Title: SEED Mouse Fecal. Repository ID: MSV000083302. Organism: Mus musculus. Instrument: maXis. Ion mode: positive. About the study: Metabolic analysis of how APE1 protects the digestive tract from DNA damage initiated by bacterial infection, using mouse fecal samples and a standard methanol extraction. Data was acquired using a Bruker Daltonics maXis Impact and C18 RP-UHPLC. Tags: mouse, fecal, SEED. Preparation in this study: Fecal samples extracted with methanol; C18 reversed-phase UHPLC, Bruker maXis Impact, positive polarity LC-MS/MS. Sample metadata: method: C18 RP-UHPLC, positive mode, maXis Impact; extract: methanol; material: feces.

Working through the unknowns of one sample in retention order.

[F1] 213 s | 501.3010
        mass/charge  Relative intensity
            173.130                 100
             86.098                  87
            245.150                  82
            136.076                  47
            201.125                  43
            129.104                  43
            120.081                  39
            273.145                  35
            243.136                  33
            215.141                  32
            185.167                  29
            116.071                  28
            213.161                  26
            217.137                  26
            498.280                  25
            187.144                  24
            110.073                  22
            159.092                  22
By mass alone: 129.104 C6H13N2O+, 120.081 C8H10N+, 116.071 C5H10NO2+, 86.098 C5H12N+. Possible markers: 120.081 (phenylalanine immonium), 86.098 (leucine or isoleucine immonium). Formula: undetermined. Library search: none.

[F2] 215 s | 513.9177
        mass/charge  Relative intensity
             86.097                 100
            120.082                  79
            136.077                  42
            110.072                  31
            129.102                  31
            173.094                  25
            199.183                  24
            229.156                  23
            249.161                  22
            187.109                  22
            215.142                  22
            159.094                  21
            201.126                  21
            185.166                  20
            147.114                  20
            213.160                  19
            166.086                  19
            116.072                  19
By mass alone: 136.077 C8H10NO+, 116.072 C5H10NO2+, 86.097 C5H12N+. Possible markers: 136.077 (tyrosine immonium). Formula: undetermined. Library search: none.

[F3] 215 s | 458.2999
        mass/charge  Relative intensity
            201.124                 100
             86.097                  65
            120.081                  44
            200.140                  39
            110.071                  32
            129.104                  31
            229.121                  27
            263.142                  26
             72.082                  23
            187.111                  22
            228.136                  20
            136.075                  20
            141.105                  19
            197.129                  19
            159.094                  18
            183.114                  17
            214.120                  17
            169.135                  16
By mass alone: 169.135 C9H17N2O+, 120.081 C8H10N+, 86.097 C5H12N+, 72.082 C4H10N+. Possible markers: 120.081 (phenylalanine immonium), 86.097 (leucine or isoleucine immonium). Formula: undetermined. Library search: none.

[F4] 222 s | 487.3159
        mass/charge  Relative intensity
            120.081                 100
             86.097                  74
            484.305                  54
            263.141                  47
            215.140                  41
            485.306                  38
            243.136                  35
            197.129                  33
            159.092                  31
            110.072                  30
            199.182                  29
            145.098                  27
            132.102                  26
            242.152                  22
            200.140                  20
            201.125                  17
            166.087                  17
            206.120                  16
Likely formula C23H42N4O7 ([M+H]+, ion C23H43N4O7+). A better scan would help confirm this.
Peak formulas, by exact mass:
86.097 = C5H12N+
110.072 = C5H8N3+
120.081 = C8H10N+
132.102 = C6H14NO2+
145.098 = C6H13N2O2+
159.092 = C10H11N2+
166.087 = C9H12NO2+
197.129 = C10H17N2O2+
199.182 = C11H23N2O+
200.140 = C9H18N3O2+
201.125 = C9H17N2O3+
215.140 = C10H19N2O3+
243.136 = C11H19N2O4+

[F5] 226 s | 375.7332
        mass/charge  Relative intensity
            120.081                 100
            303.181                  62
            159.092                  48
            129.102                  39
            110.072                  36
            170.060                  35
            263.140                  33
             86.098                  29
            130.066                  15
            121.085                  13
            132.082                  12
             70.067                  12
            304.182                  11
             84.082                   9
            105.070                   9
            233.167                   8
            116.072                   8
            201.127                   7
By mass alone: 132.082 C9H10N+, 130.066 C9H8N+, 120.081 C8H10N+, 116.072 C5H10NO2+, 105.070 C8H9+, 86.098 C5H12N+, 84.082 C5H10N+. Possible markers: 120.081 (phenylalanine immonium), 86.098 (leucine or isoleucine immonium). Formula: undetermined. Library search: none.

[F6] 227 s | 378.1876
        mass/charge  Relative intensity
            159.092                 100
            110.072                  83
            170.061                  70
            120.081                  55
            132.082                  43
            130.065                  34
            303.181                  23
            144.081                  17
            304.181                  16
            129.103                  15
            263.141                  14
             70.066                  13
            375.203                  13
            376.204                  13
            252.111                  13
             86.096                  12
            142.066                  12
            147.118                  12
By mass alone: 147.118 C11H15+, 144.081 C10H10N+, 132.082 C9H10N+, 130.065 C9H8N+, 120.081 C8H10N+, 86.096 C5H12N+, 70.066 C4H8N+. Possible markers: 130.065 (indole methylene), 120.081 (phenylalanine immonium). Formula: undetermined. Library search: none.

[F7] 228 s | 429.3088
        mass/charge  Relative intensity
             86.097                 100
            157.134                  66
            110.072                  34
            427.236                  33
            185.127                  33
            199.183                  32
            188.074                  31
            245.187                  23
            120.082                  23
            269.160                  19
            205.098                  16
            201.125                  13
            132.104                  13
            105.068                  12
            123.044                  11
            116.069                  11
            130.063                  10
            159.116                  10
Likely formula C21H40N4O5 ([M+H]+, ion C21H41N4O5+).
Peak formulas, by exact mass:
86.097 = C5H12N+
110.072 = C5H8N3+
123.044 = C7H7O2+
157.134 = C8H17N2O+
159.116 = C12H15+
185.127 = C9H17N2O2+
201.125 = C9H17N2O3+
205.098 = C11H13N2O2+
245.187 = C12H25N2O3+
269.160 = C12H21N4O3+

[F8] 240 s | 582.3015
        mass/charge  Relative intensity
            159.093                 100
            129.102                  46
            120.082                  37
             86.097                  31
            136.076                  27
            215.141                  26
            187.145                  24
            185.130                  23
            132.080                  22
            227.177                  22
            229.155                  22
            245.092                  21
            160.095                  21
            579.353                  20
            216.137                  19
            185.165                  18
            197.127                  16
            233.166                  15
By mass alone: 86.097 C5H12N+. Possible markers: 86.097 (leucine or isoleucine immonium). Formula: undetermined. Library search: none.

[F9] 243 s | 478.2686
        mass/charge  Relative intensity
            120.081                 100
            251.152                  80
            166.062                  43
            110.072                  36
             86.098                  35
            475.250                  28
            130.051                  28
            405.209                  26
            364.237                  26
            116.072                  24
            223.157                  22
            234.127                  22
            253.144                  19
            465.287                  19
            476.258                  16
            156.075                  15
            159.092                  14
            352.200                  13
By mass alone: 120.081 C8H10N+, 116.072 C5H10NO2+, 86.098 C5H12N+. Possible markers: 120.081 (phenylalanine immonium), 86.098 (leucine or isoleucine immonium). Formula: undetermined. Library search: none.

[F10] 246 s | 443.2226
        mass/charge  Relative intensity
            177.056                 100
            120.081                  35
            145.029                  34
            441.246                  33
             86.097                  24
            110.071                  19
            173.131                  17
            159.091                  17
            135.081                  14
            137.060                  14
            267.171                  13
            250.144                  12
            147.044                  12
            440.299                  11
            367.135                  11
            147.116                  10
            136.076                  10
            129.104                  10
Ion formula probably C24H31N2O6+. A better scan would help confirm this.
Peak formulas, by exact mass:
86.097 = C5H12N+
120.081 = C8H10N+
135.081 = C9H11O+
136.076 = C8H10NO+
137.060 = C8H9O2+
145.029 = C9H5O2+
147.044 = C9H7O2+
147.116 = C11H15+
159.091 = C10H11N2+
173.131 = C13H17+
250.144 = C14H20NO3+
267.171 = C14H23N2O3+

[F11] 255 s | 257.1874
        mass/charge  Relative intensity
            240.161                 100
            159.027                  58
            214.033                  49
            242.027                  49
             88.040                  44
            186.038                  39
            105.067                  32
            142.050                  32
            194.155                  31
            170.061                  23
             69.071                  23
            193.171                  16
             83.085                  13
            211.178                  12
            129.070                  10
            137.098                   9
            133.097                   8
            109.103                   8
Precursor loses NH3 to 240.161, CH2O2 + H2O to 193.171. By mass alone: 137.098 C9H13O+, 88.040 C3H6NO2+, 83.085 C6H11+, 69.071 C5H9+. Formula: undetermined. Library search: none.

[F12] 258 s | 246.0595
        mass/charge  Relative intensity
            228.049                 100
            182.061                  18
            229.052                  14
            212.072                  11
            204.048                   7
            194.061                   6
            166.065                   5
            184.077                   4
Likely formula C13H11NO2S ([M+H]+, ion C13H12NO2S+). A better scan would help confirm this.
Peak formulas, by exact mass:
166.065 = C12H8N+ (CH4O2S lost)
182.061 = C12H8NO+ (CH4OS lost)
184.077 = C12H10NO+ (CH2OS lost)
194.061 = C13H8NO+ (H4OS lost)
204.048 = C11H10NOS+ (C2H2O lost)
212.072 = C13H10NO2+ (H2S lost)
228.049 = C13H10NOS+ (H2O lost)

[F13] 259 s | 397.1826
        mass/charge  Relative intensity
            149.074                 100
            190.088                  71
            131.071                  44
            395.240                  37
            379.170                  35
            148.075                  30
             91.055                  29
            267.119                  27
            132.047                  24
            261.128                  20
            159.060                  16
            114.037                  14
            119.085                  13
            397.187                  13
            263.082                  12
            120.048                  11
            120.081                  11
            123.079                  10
Precursor loses H2O to 379.170. By mass alone: 120.081 C8H10N+, 91.055 C7H7+. Possible markers: 91.055 (benzyl or tropylium). Formula: undetermined. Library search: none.

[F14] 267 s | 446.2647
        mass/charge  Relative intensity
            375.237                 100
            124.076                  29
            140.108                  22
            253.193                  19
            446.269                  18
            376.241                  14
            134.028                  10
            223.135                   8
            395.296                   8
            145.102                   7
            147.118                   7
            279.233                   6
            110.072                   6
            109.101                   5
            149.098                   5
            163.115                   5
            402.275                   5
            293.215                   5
By mass alone: 145.102 C11H13+. Tentative formulas, best first: C24H36N3O5+, score 0.15. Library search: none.

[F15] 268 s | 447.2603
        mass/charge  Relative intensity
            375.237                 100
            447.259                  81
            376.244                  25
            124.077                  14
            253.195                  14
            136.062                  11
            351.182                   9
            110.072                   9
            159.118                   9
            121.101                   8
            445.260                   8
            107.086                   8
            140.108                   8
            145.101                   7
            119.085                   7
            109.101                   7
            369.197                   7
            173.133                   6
By mass alone: 145.101 C11H13+, 124.077 C7H10NO+, 107.086 C8H11+. Formula: undetermined. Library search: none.
